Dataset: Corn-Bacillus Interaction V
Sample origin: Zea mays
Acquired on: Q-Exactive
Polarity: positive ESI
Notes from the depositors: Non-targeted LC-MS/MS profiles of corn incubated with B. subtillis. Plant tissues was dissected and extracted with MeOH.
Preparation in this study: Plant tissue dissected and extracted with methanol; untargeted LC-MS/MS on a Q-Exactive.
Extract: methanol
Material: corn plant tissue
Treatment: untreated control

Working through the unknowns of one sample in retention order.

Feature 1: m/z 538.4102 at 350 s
216.1021,101[C13H14NO2+] 220.0970,538[C12H14NO3+] 234.1124,112[C13H16NO3+] 236.1281,520[C13H18NO3+] 254.1386,306[C13H20NO4+] 262.1071,1000[C14H16NO4+] 278.1382,113[C15H20NO4+] 280.1173,168[C14H18NO5+] 296.1487,222[C15H22NO5+] 336.1802,156
ID: Composition C31H56NO6+; not identified further. This scan alone may not settle the call.

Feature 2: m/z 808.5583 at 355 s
81.0701,373[C6H9+] 95.0855,365[C7H11+] 335.2581,884[C21H35O3+] 387.2279,659[C19H33NO7+•] 405.2384,1000 447.2505,311 465.2598,439 577.3851,467 611.4662,329[C39H63O5+] 749.5298,586
ID: Ion formula probably C45H78NO11+.

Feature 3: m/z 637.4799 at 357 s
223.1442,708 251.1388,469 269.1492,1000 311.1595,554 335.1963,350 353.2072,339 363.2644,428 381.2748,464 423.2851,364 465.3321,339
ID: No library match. Tentative formulas, best first: C36H65N2O7+ (96% of fragment height).

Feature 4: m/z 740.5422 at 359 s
249.1596,383 295.1640,177 300.1588,159 311.2940,254[C20H39O2+] 379.2234,541[C18H36O6P+] 491.3486,467[C26H52O6P+] 492.3508,193 551.3702,205[C28H56O8P+] 663.4949,1000[C36H72O8P+ loss of C2H7NO2] 664.4991,587
ID: Ion formula probably C38H79NO10P+. This scan alone may not settle the call.

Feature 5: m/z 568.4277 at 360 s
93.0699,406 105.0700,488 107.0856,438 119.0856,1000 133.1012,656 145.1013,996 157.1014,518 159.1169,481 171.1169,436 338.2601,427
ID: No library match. Tentative formulas, best first: C36H59NO2P+ (100% of fragment height). Fragments with one fitting formula: 171.1169 C13H15+, 159.1169 C12H15+, 157.1014 C12H13+, 145.1013 C11H13+, 133.1012 C10H13+, 119.0856 C9H11+, 107.0856 C8H11+, 105.0700 C8H9+, 93.0699 C7H9+.

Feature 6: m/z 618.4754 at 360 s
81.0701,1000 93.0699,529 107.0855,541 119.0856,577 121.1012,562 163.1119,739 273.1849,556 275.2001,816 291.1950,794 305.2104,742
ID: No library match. Tentative formulas, best first: C37H64NO6+ (100% of fragment height); C34H68NO6S+ (100% of fragment height). Fragments with one fitting formula: 121.1012 C9H13+, 119.0856 C9H11+, 107.0855 C8H11+, 93.0699 C7H9+, 81.0701 C6H9+.

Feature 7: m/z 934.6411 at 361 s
83.0493,291[C5H7O+] 107.0491,341[C7H7O+ hydroxybenzyl] 149.0597,249[C9H9O2+] 163.1117,675[C11H15O+] 219.1744,590[C15H23O+] 415.1751,1000[C23H27O7+] 416.1784,242 471.2375,670[C27H35O7+] 527.3001,649[C31H43O7+] 563.2274,227
ID: [M+NH4]+ of C56H84O10, probably CC(C)(C)c1cc(CCC(=O)OCC(CO)(COC(=O)CCc2cc(C(C)(C)C)c(O)c(C(C)(C)C)c2)COC(=O)CCc2cc(C(C)(C)C)c(O)c(C(C)(C)C)c2)cc(C(C)(C)C)c1O.
Possible structures for C56H84O10 [M+NH4]+ (probability): CC(C)(C)c1cc(CCC(=O)OCC(CO)(COC(=O)CCc2cc(C(C)(C)C)c(O)c(C(C)(C)C)c2)COC(=O)CCc2cc(C(C)(C)C)c(O)c(C(C)(C)C)c2)cc(C(C)(C)C)c1O (0.75); something else (0.25)

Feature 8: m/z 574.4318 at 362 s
151.0754,378[C9H11O2+] 169.0496,408[C8H9O4+] 195.0653,539[C10H11O4+] 197.0810,323[C10H13O4+] 223.0610,344[C11H11O5+] 223.0962,317[C12H15O4+] 241.0707,1000[C11H13O6+] 283.1169,399[C14H19O6+] 297.1326,430[C15H21O6+] 574.4263,301[C31H60NO8+ precursor]
ID: Composition C31H60NO8+; not identified further. This scan alone may not settle the call.

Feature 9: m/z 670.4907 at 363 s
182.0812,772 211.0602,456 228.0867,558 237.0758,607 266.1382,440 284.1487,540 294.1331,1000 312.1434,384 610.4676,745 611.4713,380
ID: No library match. Tentative formulas, best first: C37H68NO9+ (95% of fragment height). Neutral losses: C2H4O2 to 610.4676.

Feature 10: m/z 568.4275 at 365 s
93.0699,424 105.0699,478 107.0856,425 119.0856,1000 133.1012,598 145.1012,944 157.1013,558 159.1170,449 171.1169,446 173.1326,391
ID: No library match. Tentative formulas, best first: C36H59NO2P+ (100% of fragment height). Fragments with one fitting formula: 173.1326 C13H17+, 171.1169 C13H15+, 159.1170 C12H15+, 157.1013 C12H13+, 145.1012 C11H13+, 133.1012 C10H13+, 119.0856 C9H11+, 107.0856 C8H11+, 105.0699 C8H9+, 93.0699 C7H9+.

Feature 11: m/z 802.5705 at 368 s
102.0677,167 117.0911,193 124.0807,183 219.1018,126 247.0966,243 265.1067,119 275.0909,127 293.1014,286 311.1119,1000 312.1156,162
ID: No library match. No formula scored well.

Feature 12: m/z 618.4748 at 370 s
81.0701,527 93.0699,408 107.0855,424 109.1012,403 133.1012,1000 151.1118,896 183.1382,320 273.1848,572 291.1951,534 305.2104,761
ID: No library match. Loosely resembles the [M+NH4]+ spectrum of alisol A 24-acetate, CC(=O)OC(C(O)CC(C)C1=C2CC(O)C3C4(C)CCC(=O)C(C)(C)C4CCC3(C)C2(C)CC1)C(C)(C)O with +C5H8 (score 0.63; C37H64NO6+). Tentative formulas, best first: C37H64NO6+ (100% of fragment height). Fragments with one fitting formula: 133.1012 C10H13+, 109.1012 C8H13+, 107.0855 C8H11+, 93.0699 C7H9+, 81.0701 C6H9+.

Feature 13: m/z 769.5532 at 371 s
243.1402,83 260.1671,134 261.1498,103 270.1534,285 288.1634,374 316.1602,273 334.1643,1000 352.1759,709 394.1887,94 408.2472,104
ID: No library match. No formula scored well.

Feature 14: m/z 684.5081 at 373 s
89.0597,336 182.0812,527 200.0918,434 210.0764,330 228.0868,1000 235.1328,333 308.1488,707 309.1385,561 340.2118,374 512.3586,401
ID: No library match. No formula scored well. Fragments with one fitting formula: 89.0597 C4H9O2+.

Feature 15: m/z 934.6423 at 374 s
83.0493,230[C5H7O+] 107.0492,306[C7H7O+ hydroxybenzyl] 149.0603,224[C9H9O2+] 163.1118,584[C11H15O+] 219.1743,490[C15H23O+] 415.1753,1000[C23H27O7+] 471.2376,688[C27H35O7+] 527.3011,614[C31H43O7+] 528.3063,231 563.2266,231
ID: [M+NH4]+ of C56H84O10, probably CC(C)(C)c1cc(CCC(=O)OCC(CO)(COC(=O)CCc2cc(C(C)(C)C)c(O)c(C(C)(C)C)c2)COC(=O)CCc2cc(C(C)(C)C)c(O)c(C(C)(C)C)c2)cc(C(C)(C)C)c1O.
Possible structures for C56H84O10 [M+NH4]+ (probability): CC(C)(C)c1cc(CCC(=O)OCC(CO)(COC(=O)CCc2cc(C(C)(C)C)c(O)c(C(C)(C)C)c2)COC(=O)CCc2cc(C(C)(C)C)c(O)c(C(C)(C)C)c2)cc(C(C)(C)C)c1O (0.74); something else (0.26)

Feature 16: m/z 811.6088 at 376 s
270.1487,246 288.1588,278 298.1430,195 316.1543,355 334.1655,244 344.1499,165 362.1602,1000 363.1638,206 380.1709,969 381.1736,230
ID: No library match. No formula scored well.

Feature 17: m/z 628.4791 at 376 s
149.0598,446[C9H9O2+] 165.0547,255[C9H9O3+] 193.0496,218[C10H9O4+] 195.0652,171[C10H11O4+] 211.0602,497[C10H11O5+] 221.0446,458[C11H9O5+] 229.0707,169[C10H13O6+] 239.0551,1000[C11H11O6+] 241.0710,355[C11H13O6+] 257.0655,737[C11H13O7+]
ID: Ion formula probably C35H66NO8+. This scan alone may not settle the call.

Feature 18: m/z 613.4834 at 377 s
81.0701,747[C6H9+] 95.0856,766[C7H11+] 107.0857,490[C8H11+] 109.1013,539[C8H13+] 133.1012,484[C10H13+] 175.0756,657[C11H11O2+] 221.0811,838[C12H13O4+] 267.0862,601 281.1015,595 613.4830,1000[C39H65O5+ precursor]
ID: Ion formula probably C39H65O5+.

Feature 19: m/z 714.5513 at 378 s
81.0700,44[C6H9+] 94.0651,52[C6H8N+] 121.1011,48[C9H13+] 250.2528,77[C17H32N+] 262.2526,1000[C18H32N+] 263.2562,214 280.2629,71[C18H34NO+] 516.4774,116[C34H62NO2+] 517.4807,53 534.4878,68[C34H64NO3+]
ID: Tentatively the lipid HexCer 34:2;O3 (C40H75NO9, [M+H]+).

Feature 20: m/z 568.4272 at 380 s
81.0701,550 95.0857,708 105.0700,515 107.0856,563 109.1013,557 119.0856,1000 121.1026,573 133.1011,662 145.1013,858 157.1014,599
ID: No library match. Tentative formulas, best first: C36H59NO2P+ (100% of fragment height). Fragments with one fitting formula: 157.1014 C12H13+, 145.1013 C11H13+, 133.1011 C10H13+, 119.0856 C9H11+, 109.1013 C8H13+, 107.0856 C8H11+, 105.0700 C8H9+, 95.0857 C7H11+, 81.0701 C6H9+.

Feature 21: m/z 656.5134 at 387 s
149.0599,479[C9H9O2+] 169.0497,280[C8H9O4+] 195.0652,278[C10H11O4+] 221.0448,387[C11H9O5+] 223.0602,193[C11H11O5+] 239.0551,1000[C11H11O6+] 241.0708,730[C11H13O6+] 295.1170,378[C15H19O6+] 297.1331,324[C15H21O6+] 313.1278,186[C15H21O7+]
ID: Ion formula probably C37H70NO8+.

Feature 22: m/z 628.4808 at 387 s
149.0598,696[C9H9O2+] 151.0754,338[C9H11O2+] 169.0496,398[C8H9O4+] 195.0652,465[C10H11O4+] 197.0808,296[C10H13O4+] 221.0446,776[C11H9O5+] 223.0604,289[C11H11O5+] 239.0550,1000[C11H11O6+] 241.0707,851[C11H13O6+] 297.1327,280[C15H21O6+]
ID: Likely formula C35H62O8 ([M+NH4]+, ion C35H66NO8+).

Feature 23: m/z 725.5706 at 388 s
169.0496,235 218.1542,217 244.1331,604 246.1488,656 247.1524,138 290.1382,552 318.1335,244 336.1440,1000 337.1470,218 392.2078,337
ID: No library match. Tentative formulas, best first: C41H77N2O8+ (93% of fragment height).

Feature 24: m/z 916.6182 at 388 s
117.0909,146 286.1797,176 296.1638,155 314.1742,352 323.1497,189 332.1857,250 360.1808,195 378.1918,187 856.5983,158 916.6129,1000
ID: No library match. No formula scored well. Neutral losses: C2H4O2 to 856.5983.

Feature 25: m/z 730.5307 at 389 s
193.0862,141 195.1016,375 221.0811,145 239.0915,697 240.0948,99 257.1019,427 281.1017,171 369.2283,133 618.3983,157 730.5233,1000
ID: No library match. Tentative formulas, best first: C40H76NO8S+ (87% of fragment height).

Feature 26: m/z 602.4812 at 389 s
81.0701,216[C6H9+] 95.0858,185[C7H11+] 107.0856,187[C8H11+] 119.0856,260[C9H11+] 121.1013,194[C9H13+] 133.1012,224[C10H13+] 145.1013,194[C11H13+] 275.2003,1000[C18H27O2+] 276.2037,224 307.2267,270[C19H31O3+]
ID: Ion formula probably C37H64NO5+.

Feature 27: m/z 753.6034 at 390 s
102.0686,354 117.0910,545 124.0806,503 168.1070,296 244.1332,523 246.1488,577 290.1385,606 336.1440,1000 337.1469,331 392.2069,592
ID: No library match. No formula scored well.

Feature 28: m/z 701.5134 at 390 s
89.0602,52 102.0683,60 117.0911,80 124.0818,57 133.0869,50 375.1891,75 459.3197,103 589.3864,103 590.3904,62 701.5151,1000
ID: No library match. No formula scored well. Fragments with one fitting formula: 133.0869 C6H13O3+, 89.0602 C4H9O2+.

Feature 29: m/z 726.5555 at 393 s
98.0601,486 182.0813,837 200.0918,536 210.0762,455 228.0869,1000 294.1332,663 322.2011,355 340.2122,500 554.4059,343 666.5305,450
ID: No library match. No formula scored well.

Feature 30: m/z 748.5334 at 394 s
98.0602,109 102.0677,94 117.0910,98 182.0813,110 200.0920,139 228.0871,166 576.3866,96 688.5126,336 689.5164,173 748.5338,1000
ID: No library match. Tentative formulas, best first: C41H75NNaO9+ (88% of fragment height). Neutral losses: C2H4O2 to 688.5126.

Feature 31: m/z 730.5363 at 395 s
193.0860,188[C11H13O3+] 211.0966,154[C11H15O4+] 221.0811,110[C12H13O4+] 239.0916,1000[C12H15O5+] 240.0950,140 257.1019,370 258.1053,58 294.1333,94[C15H20NO5+] 391.2820,166[C24H39O4+] 477.3196,70
ID: Ion formula probably C40H77NO8P+. Likely class: Glycerophospholipids. This scan alone may not settle the call.

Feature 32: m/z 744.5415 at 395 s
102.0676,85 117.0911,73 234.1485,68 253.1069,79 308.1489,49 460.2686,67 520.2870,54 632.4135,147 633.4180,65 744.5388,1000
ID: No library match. No formula scored well.

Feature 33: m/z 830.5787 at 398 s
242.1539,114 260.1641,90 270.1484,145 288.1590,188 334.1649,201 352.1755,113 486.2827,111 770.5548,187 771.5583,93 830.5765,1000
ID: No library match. No formula scored well. Neutral losses: C2H4O2 to 770.5548.

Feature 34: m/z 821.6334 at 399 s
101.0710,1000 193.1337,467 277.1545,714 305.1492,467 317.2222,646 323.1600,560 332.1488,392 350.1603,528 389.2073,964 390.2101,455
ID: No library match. No formula scored well. Fragments with one fitting formula: 101.0710 C4H9N2O+.
